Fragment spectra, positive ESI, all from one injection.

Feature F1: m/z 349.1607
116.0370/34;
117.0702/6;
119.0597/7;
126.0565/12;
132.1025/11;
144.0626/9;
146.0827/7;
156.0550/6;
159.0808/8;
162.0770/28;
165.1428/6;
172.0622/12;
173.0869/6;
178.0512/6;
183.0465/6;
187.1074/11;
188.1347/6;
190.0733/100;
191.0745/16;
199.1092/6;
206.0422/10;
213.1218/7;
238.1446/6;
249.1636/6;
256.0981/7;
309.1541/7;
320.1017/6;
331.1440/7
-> Small ions: 146.0827 C6H12NO3+, 126.0565 C6H8NO2+, 117.0702 C9H9+. Retention time: 144 s.

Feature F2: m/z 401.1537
98.0627/4;
98.0982/8;
115.9664/4;
143.0853/4 C11H11+;
143.1170/4;
144.1036/32 C7H14NO2+;
166.0482/8;
177.0929/4 C11H13O2+;
178.0533/5;
181.1352/11 C10H17N2O+;
185.1678/5;
187.1444/12 C9H19N2O2+;
192.0671/19 C10H10NO3+;
193.0729/4;
196.0650/5;
199.1819/6;
209.1302/26 C11H17N2O2+;
213.1293/4;
220.0967/100 C12H14NO3+;
221.0975/6;
224.0564/46 C10H10NO5+;
225.0594/8;
237.1136/4 C13H17O4+;
242.0643/5;
255.1335/11;
269.0755/4;
383.1414/10;
399.1960/4
-> Ion formula probably C17H25N2O9+. Retention time: 159 s.

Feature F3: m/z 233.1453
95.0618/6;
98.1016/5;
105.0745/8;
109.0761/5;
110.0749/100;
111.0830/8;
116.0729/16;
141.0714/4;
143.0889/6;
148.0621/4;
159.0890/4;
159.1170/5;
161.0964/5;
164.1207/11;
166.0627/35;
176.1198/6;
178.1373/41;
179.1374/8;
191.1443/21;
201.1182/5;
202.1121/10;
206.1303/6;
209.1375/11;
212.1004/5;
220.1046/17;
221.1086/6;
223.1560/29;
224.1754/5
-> Not annotated. Retention time: 161 s.

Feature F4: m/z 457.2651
102.0923/6 C5H12NO+;
116.0719/10 C5H10NO2+;
132.0835/22;
145.0612/4;
156.0994/6;
178.0863/12 C10H12NO2+;
179.0929/3;
183.1115/4;
200.1415/6;
201.1236/100 C9H17N2O3+;
202.1288/9;
229.1180/26 C10H17N2O4+;
229.1548/3;
278.1028/5;
296.1098/18;
297.1150/4
-> Ion formula probably C21H37N4O7+. Retention time: 192 s.

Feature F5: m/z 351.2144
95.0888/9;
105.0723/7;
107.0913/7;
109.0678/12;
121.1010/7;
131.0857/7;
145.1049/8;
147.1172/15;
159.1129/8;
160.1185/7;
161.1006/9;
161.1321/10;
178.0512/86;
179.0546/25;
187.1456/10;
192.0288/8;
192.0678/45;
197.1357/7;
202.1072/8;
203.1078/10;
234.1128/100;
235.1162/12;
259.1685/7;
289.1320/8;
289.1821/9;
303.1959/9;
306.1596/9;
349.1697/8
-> Ion formula probably C20H31O5+. This scan alone may not settle the call. Some main peaks are unassigned, so the spectrum may be mixed. Retention time: 202 s.

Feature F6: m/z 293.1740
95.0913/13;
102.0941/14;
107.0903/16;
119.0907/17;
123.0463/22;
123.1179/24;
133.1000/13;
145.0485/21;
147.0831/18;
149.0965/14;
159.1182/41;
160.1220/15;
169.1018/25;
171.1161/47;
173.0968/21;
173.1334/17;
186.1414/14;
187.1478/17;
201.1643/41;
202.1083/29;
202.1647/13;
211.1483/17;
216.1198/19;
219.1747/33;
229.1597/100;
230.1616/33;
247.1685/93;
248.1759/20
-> The ion is C17H25O4+. This scan alone may not settle the call. Retention time: 244 s.

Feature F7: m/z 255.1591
95.0902/12;
107.0883/39;
109.1045/76;
111.0825/33;
121.1013/18 C9H13+;
128.0681/7;
131.0852/8 C10H11+;
133.1003/17;
135.0849/10;
135.1210/11;
136.1240/10;
137.0988/37;
139.0764/59 C8H11O2+;
147.1191/11;
149.1121/11;
149.1338/52 C11H17+;
150.1387/16;
151.1497/41 C11H19+;
152.0636/7;
152.1532/10;
159.1172/7 C12H15+ (C2H8O4 lost);
162.1090/9;
167.1446/65 C11H19O+ (C3H4O3 lost);
168.1454/10;
177.1264/9;
191.1462/10;
195.1377/100 C12H19O2+ (C2H4O2 lost);
196.1385/29
-> The ion is C14H23O4+. This scan alone may not settle the call. Retention time: 282 s.

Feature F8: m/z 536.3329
104.1084/12 C5H14NO+;
184.0740/100 C5H15NO4P+;
185.0798/10;
201.0508/3;
258.1054/3;
518.3233/12 C26H49NO7P+ (H2O lost);
519.3425/3
-> Ion C26H51NO8P+, likely [M+H]+ of C26H50NO8P; structure open. Class: Glycerophospholipids. Retention time: 291 s.

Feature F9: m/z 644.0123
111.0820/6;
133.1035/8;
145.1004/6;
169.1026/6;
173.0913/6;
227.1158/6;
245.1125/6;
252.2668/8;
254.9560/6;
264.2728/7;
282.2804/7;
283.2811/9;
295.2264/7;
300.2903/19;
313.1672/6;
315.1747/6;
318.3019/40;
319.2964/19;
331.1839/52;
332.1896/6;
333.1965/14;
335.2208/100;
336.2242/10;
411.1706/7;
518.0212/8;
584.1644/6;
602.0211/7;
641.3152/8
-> Small ions: 169.1026 C13H13+, 111.0820 C7H11O+. Retention time: 332 s.

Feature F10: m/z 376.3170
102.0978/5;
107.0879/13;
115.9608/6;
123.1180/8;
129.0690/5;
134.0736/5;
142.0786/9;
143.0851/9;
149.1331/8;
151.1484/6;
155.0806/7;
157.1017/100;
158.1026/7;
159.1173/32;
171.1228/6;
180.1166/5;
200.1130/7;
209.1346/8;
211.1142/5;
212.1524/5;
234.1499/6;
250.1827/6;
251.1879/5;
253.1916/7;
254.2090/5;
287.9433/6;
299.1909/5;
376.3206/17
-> Small ions: 159.1173 C12H15+, 157.1017 C12H13+, 151.1484 C11H19+, 149.1331 C11H17+, 123.1180 C9H15+. Retention time: 415 s.

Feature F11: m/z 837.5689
184.0720/4;
217.1606/8 C15H21O+;
219.1772/13;
220.1770/4;
303.1671/3;
361.2462/10 C19H34N2NaO3+;
362.2482/5;
363.2640/8;
379.2717/3;
507.3633/3;
510.3427/4;
511.3013/5;
527.3533/5;
566.4103/4;
567.4198/100;
568.4274/39;
569.4240/11;
581.4008/4;
583.4139/5;
584.4209/4;
600.4023/5;
600.4344/6;
695.4792/3;
771.5743/20;
772.5778/11;
804.5677/17;
805.5812/6;
837.5688/10 C44H83N2NaO9P+ (precursor)
-> Ion formula probably C44H83N2NaO9P+. Another ion of the same compound would help confirm this. Retention time: 546 s.

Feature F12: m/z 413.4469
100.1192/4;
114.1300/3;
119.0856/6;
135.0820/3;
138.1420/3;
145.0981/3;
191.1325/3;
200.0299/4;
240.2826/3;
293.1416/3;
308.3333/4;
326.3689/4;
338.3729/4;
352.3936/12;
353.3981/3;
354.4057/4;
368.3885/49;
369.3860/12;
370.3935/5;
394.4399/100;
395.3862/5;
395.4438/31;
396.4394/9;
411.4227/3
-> Ion formula probably C26H57N2O+. Another ion of the same compound would help confirm this. Some main peaks are unassigned, so the spectrum may be mixed. Retention time: 586 s.

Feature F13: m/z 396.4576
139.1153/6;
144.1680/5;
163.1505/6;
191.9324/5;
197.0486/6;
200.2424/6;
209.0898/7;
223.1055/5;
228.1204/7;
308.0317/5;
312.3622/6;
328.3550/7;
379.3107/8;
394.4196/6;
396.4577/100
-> Ion formula probably C27H58N+. This scan alone may not settle the call. Retention time: 630 s.

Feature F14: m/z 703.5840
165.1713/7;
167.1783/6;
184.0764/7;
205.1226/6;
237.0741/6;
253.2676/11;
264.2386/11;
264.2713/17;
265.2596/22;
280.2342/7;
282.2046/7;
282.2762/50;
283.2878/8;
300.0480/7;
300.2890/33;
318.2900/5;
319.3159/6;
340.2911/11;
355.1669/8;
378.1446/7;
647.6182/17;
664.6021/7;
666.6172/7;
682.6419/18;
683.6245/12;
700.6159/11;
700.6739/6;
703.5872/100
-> Ion formula probably C39H79N2O8+. Retention time: 689 s.

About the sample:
Organism or sample type: Trachymyrmex septentrionalis fungus garden
Instrument: maXis
Time: day 0
Extract: dichloromethane:methanol 2:1
Treatment: PBS control
Material: fungus garden
Title: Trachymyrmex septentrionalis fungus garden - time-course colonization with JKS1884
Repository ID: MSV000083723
